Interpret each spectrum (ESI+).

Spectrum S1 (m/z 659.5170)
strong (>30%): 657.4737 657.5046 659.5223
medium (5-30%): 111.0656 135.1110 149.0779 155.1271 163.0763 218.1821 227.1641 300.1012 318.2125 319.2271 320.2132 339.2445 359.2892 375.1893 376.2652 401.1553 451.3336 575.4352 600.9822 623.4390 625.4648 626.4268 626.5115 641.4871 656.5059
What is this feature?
Best ion formula, uncertain: C39H72NaO6+. This scan alone may not settle the call. Elutes at 575 s.

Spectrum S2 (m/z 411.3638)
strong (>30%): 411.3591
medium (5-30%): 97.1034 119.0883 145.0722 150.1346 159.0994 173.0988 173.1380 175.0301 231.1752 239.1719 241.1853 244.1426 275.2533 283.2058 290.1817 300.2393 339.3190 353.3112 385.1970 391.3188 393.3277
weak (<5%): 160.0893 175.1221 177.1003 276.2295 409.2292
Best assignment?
Best ion formula, uncertain: C29H47O+. This scan alone may not settle the call. Elutes at 580 s.

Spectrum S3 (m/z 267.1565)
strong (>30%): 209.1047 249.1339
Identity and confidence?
Best ion formula, uncertain: C15H23O4+. This scan alone may not settle the call. Elutes at 588 s.

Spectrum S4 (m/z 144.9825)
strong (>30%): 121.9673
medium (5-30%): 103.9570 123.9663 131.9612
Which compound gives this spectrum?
Best ion formula, uncertain: C5H2N2NaS+. This scan alone may not settle the call. Some main peaks are unassigned, so the spectrum may be mixed. Elutes at 593 s.

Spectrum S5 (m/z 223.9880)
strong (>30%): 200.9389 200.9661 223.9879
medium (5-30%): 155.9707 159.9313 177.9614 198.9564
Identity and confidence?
Likely inorganic or metal-containing ion. This scan alone may not settle the call. Estimated probability 0.77. Elutes at 595 s.

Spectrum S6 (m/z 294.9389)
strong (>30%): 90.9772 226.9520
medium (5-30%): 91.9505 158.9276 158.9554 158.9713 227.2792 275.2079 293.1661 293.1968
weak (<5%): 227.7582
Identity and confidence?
Reads as salt cluster ion (C4H4O8Na5+). This scan alone may not settle the call. Estimated probability 0.94. Elutes at 595 s.

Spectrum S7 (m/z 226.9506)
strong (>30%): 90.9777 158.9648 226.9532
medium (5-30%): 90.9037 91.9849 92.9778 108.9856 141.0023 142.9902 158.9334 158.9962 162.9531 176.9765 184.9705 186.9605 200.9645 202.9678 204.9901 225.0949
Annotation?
Reads as salt cluster ion (C3HO4F3Na3+). This scan alone may not settle the call. Estimated probability 0.95. Elutes at 596 s.

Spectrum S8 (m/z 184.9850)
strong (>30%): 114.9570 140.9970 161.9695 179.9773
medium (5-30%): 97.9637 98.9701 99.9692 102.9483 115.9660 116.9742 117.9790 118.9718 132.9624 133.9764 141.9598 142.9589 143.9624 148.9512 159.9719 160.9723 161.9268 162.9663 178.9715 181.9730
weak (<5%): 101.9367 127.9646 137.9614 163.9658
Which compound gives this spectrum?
Likely inorganic or metal-containing ion. Estimated probability 0.80. Elutes at 597 s.

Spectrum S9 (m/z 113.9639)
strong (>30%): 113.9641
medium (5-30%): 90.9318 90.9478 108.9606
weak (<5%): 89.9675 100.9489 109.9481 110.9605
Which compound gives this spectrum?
Likely inorganic or metal-containing ion. Estimated probability 0.80. Elutes at 597 s.

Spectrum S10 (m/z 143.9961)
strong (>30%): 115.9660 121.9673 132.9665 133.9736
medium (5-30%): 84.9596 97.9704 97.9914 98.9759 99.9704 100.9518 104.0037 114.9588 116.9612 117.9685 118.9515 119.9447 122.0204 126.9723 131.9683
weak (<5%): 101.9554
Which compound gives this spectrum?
Neutral losses: C2H4 to 115.9660, CH3NO to 98.9759, CH2O2 to 97.9914. Elutes at 598 s.

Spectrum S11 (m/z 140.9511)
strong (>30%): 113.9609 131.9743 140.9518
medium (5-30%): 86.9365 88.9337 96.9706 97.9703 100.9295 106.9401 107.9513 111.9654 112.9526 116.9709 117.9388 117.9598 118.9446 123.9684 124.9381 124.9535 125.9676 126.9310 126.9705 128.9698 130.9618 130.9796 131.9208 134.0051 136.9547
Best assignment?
Likely inorganic or metal-containing ion. This scan alone may not settle the call. Estimated probability 0.72. Elutes at 598 s.

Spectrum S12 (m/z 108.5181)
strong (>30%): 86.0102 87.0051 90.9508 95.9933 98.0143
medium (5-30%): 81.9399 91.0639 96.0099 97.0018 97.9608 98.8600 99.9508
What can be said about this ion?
Likely inorganic or metal-containing ion. This scan alone may not settle the call. Estimated probability 0.73. Elutes at 598 s.

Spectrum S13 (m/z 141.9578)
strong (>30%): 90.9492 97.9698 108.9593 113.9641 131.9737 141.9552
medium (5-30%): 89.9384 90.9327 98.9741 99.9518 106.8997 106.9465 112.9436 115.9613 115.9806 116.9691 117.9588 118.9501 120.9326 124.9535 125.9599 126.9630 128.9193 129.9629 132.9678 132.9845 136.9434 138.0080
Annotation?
Likely inorganic or metal-containing ion. This scan alone may not settle the call. Estimated probability 0.78. Elutes at 599 s.

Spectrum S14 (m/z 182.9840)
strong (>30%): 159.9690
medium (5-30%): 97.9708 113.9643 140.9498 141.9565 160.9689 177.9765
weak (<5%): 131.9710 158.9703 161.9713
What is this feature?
Likely inorganic or metal-containing ion. Estimated probability 0.80. Elutes at 600 s.

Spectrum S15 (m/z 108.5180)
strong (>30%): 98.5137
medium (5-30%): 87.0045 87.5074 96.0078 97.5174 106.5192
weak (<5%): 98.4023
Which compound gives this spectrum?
Likely inorganic or metal-containing ion. This scan alone may not settle the call. Estimated probability 0.78. Elutes at 600 s.

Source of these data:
Species: Homo sapiens
Mass spectrometer: maXis
Material: skin swab
Extract: 80% methanol
Treatment: decomposition of donor body outdoors
Method: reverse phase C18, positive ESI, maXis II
Clinical group: deceased
Title: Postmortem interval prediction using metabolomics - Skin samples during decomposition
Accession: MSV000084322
